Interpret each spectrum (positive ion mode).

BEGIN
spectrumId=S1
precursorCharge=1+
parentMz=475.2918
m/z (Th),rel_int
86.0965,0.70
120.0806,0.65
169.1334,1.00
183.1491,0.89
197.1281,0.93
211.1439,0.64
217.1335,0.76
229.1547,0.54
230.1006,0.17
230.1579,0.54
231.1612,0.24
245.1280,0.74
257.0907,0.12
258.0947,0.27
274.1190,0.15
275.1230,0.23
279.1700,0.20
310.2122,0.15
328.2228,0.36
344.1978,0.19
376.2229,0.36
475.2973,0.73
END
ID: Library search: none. Candidate ion formulas, none certain: C25H39N4O5+, score 0.08. By mass alone: 120.0806 C8H10N+, 86.0965 C5H12N+. Commonly read as 120.0806 (phenylalanine immonium), 86.0965 (leucine or isoleucine immonium), though other structures fit. Elutes at 172 s.

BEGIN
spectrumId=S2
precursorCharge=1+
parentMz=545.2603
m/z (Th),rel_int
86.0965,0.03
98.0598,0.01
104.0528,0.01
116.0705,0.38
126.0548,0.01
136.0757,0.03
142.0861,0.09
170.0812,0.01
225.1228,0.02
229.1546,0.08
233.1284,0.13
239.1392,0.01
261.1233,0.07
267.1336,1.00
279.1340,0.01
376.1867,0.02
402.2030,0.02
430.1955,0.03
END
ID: Ion formula probably C27H37N4O8+. Elutes at 177 s.
Peaks:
m/z 116.0705 C5H10NO2+
m/z 142.0861 C7H12NO2+
m/z 229.1546 C11H21N2O3+
m/z 233.1284 C13H17N2O2+
m/z 261.1233 C14H17N2O3+
m/z 267.1336 C13H19N2O4+

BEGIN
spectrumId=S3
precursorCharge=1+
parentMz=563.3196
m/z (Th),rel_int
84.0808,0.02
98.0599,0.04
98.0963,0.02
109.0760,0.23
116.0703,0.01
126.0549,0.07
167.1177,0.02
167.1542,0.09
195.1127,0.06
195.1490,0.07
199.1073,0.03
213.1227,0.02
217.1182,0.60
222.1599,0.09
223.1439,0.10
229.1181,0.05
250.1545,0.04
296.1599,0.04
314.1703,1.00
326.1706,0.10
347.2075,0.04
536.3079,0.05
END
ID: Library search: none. No confident formula. By mass alone: 167.1542 C10H19N2+, 126.0549 C6H8NO2+, 109.0760 C6H9N2+. Elutes at 172 s.

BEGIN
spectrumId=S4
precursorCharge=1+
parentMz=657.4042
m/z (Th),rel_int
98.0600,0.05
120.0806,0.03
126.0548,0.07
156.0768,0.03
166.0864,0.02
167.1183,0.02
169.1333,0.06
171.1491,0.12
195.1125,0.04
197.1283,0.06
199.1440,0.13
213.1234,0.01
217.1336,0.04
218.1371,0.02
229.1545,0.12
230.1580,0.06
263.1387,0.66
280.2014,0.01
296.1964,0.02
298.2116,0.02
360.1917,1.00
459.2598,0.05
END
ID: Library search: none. No confident formula. By mass alone: 126.0548 C6H8NO2+, 98.0600 C5H8NO+. Elutes at 173 s.

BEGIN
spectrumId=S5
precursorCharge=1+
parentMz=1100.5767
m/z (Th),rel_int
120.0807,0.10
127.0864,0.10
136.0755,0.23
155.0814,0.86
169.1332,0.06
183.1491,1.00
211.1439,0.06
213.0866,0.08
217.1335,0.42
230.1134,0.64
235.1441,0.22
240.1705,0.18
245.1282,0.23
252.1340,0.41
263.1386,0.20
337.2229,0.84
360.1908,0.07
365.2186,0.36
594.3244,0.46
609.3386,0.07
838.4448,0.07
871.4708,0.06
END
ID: Tentatively CCC(C)C(NC(=O)C1CCCN1C(=O)CNC(=O)C1CCCN1C(=O)C(Cc1ccccc1)NC(=O)C1CCCN1C(=O)C(Cc1ccc(O)cc1)NC(=O)C(N)C(C)C)C(=O)N1CCCC1C(=O)NC(CC(N)=O)C(=O)O or a related isomer (C55H77N11O13, [M+H]+). Likely class: Carboxylic acids and derivatives. Elutes at 175 s.
Chance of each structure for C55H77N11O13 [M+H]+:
CCC(C)C(NC(=O)C1CCCN1C(=O)CNC(=O)C1CCCN1C(=O)C(Cc1ccccc1)NC(=O)C1CCCN1C(=O)C(Cc1ccc(O)cc1)NC(=O)C(N)C(C)C)C(=O)N1CCCC1C(=O)NC(CC(N)=O)C(=O)O: 0.20
something else: 0.80
Peaks:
m/z 120.0807 C8H10N+
m/z 127.0864 C6H11N2O+
m/z 136.0755 C8H10NO+
m/z 155.0814 C7H11N2O2+
m/z 169.1332 C9H17N2O+
m/z 183.1491 C10H19N2O+
m/z 211.1439 C11H19N2O2+
m/z 213.0866 C9H13N2O4+
m/z 217.1335 C13H17N2O+
m/z 230.1134 C9H16N3O4+
m/z 235.1441 C13H19N2O2+
m/z 240.1705 C12H22N3O2+
m/z 245.1282 C14H17N2O2+
m/z 252.1340 C12H18N3O3+
m/z 263.1386 C14H19N2O3+

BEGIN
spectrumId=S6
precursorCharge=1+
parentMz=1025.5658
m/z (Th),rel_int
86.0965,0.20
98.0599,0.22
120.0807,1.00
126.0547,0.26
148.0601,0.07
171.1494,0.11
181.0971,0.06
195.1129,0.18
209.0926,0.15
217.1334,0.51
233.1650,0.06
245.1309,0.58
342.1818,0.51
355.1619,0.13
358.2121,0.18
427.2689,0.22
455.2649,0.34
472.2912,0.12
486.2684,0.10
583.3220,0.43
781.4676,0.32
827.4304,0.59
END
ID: Ion formula probably C50H77N10O13+. Elutes at 176 s.
Peaks:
m/z 86.0965 C5H12N+
m/z 98.0599 C5H8NO+
m/z 120.0807 C8H10N+
m/z 126.0547 C6H8NO2+
m/z 148.0601 C5H10NO4+
m/z 171.1494 C9H19N2O+
m/z 181.0971 C9H13N2O2+
m/z 195.1129 C10H15N2O2+
m/z 209.0926 C10H13N2O3+
m/z 217.1334 C13H17N2O+
m/z 233.1650 C14H21N2O+
m/z 342.1818 C19H24N3O3+
m/z 358.2121 C20H28N3O3+

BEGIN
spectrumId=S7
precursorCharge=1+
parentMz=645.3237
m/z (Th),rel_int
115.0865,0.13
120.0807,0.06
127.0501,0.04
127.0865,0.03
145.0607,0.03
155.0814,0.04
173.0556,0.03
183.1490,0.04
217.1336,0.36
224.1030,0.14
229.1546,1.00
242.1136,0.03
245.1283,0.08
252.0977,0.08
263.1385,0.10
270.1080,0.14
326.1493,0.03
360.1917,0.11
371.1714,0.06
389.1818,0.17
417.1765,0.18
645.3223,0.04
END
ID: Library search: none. No confident formula. By mass alone: 120.0807 C8H10N+, 115.0865 C5H11N2O+. Elutes at 172 s.

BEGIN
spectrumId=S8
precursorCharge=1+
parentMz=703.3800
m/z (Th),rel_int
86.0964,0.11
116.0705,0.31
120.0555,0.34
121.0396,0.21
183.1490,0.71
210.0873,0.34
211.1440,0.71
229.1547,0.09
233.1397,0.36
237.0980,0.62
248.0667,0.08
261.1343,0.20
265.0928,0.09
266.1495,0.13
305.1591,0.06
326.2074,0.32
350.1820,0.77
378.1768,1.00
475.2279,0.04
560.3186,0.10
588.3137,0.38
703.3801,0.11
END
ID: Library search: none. No confident formula. By mass alone: 120.0555 C6H6N3+, 116.0705 C5H10NO2+, 86.0964 C5H12N+. Elutes at 173 s.

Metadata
Source: Pseudomonas
Instrument: Q Exactive
Study: Fractions Pseudomonas
